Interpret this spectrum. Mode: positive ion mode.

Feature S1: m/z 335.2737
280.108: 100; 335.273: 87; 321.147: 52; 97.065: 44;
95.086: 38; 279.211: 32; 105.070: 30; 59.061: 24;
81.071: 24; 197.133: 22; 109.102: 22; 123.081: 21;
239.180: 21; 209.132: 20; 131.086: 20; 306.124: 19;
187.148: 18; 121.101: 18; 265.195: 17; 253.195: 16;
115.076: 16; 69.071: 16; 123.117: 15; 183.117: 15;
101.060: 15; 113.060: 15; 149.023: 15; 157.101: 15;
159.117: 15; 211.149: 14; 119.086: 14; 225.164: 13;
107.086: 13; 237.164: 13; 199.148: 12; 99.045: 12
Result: By mass alone: 159.117 C12H15+, 157.101 C12H13+, 131.086 C10H11+, 123.117 C9H15+, 123.081 C8H11O+, 121.101 C9H13+, 119.086 C9H11+, 115.076 C6H11O2+, 113.060 C6H9O2+, 109.102 C8H13+, 107.086 C8H11+, 105.070 C8H9+, 101.060 C5H9O2+, 99.045 C5H7O2+, 97.065 C6H9O+, 95.086 C7H11+. Formula: undetermined. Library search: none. Retention 46.1 min.

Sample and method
Organism or sample type: Aspergillus terreus
Acquired on: Q Exactive
Dataset: FAC-MS A terreus
Keywords: FAC-MS
